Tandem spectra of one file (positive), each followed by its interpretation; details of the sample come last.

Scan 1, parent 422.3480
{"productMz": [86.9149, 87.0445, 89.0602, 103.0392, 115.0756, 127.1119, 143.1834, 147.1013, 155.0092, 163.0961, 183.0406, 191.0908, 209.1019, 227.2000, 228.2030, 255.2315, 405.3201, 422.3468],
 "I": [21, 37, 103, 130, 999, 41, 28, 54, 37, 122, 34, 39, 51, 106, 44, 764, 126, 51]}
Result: By mass alone: 115.0756 C6H11O2+, 103.0392 C4H7O3+, 89.0602 C4H9O2+. No confident formula. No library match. tR 480 s.

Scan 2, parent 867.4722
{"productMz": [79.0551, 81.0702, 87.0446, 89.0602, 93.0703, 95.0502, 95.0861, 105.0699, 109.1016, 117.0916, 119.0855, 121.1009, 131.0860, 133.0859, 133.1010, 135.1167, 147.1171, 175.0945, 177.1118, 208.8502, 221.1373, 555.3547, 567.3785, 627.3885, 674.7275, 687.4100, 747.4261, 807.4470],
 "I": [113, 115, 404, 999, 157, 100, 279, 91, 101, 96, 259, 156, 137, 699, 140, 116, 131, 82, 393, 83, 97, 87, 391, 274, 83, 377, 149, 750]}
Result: By mass alone: 147.1171 C11H15+, 135.1167 C10H15+, 131.0860 C10H11+, 121.1009 C9H13+, 119.0855 C9H11+, 117.0916 C6H13O2+, 109.1016 C8H13+, 105.0699 C8H9+, 95.0861 C7H11+, 93.0703 C7H9+, 89.0602 C4H9O2+, 87.0446 C4H7O2+, 81.0702 C6H9+, 79.0551 C6H7+. Commonly read as 89.0602 (polyethylene glycol unit), though other structures fit. No confident formula. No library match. tR 475 s.

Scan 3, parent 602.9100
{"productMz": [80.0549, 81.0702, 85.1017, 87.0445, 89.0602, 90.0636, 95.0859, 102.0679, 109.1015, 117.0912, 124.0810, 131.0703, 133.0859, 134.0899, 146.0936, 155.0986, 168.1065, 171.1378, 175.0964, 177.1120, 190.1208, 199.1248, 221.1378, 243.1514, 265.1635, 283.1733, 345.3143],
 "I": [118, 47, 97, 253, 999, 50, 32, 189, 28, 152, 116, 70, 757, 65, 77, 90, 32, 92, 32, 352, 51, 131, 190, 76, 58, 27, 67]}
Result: By mass alone: 131.0703 C6H11O3+, 117.0912 C6H13O2+, 89.0602 C4H9O2+, 87.0445 C4H7O2+, 85.1017 C6H13+. Commonly read as 89.0602 (polyethylene glycol unit), though other structures fit. No confident formula. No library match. tR 470 s.

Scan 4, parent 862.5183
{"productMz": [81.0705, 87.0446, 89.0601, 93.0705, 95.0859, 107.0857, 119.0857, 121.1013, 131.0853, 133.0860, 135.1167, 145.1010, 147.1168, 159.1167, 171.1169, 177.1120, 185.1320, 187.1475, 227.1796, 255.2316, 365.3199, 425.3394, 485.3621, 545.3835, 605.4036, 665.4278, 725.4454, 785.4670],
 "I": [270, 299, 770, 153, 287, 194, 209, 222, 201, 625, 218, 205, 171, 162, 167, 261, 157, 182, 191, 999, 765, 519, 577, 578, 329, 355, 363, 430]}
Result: By mass alone: 171.1169 C13H15+, 159.1167 C12H15+, 147.1168 C11H15+, 145.1010 C11H13+, 135.1167 C10H15+, 131.0853 C10H11+, 121.1013 C9H13+, 119.0857 C9H11+, 107.0857 C8H11+, 95.0859 C7H11+, 93.0705 C7H9+, 89.0601 C4H9O2+, 87.0446 C4H7O2+, 81.0705 C6H9+. Commonly read as 89.0601 (polyethylene glycol unit), though other structures fit. No confident formula. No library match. tR 474 s.

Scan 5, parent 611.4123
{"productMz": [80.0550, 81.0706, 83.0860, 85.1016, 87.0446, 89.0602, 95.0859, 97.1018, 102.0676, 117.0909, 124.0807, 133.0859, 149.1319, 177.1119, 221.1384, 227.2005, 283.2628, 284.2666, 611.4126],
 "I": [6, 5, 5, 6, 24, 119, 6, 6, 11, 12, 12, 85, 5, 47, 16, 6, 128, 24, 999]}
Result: By mass alone: 89.0602 C4H9O2+, 87.0446 C4H7O2+. Commonly read as 89.0602 (polyethylene glycol unit), though other structures fit. No confident formula. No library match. tR 480 s.

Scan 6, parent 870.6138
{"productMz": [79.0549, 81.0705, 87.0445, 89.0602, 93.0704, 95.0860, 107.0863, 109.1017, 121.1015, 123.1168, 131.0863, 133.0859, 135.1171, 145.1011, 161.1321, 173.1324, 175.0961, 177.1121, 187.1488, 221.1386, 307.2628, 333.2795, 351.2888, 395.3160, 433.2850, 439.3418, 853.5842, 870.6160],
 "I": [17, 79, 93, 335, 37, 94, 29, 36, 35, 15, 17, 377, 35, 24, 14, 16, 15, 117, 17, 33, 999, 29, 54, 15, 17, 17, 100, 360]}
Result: By mass alone: 95.0860 C7H11+, 89.0602 C4H9O2+, 87.0445 C4H7O2+, 81.0705 C6H9+. Commonly read as 89.0602 (polyethylene glycol unit), though other structures fit. No confident formula. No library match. tR 471 s.

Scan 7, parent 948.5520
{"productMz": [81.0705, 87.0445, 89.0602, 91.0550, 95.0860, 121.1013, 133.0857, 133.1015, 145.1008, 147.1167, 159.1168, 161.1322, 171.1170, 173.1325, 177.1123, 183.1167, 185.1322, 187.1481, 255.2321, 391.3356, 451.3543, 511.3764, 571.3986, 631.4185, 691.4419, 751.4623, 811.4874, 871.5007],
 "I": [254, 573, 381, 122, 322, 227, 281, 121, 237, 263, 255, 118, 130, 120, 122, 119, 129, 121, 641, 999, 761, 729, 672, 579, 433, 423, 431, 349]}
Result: By mass alone: 173.1325 C13H17+, 171.1170 C13H15+, 161.1322 C12H17+, 159.1168 C12H15+, 147.1167 C11H15+, 145.1008 C11H13+, 121.1013 C9H13+, 95.0860 C7H11+, 91.0550 C7H7+, 89.0602 C4H9O2+, 87.0445 C4H7O2+, 81.0705 C6H9+. Commonly read as 89.0602 (polyethylene glycol unit), though other structures fit. No confident formula. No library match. tR 473 s.

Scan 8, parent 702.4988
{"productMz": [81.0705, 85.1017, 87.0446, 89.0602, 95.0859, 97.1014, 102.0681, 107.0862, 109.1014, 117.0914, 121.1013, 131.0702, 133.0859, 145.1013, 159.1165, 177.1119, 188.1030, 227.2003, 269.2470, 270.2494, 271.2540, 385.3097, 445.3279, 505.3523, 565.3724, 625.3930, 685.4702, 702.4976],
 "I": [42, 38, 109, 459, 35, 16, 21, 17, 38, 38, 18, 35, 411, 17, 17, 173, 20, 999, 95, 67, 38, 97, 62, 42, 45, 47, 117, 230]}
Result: By mass alone: 89.0602 C4H9O2+, 87.0446 C4H7O2+. Commonly read as 89.0602 (polyethylene glycol unit), though other structures fit. No confident formula. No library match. tR 475 s.

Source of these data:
Organism or sample type: Homo sapiens
MS platform: Q Exactive
Study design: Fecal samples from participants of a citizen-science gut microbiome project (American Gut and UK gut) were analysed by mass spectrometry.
Material: feces
Method: Q Exactive
Title: AMG SeedGrant
Keywords: fecal, American gut, uk gut
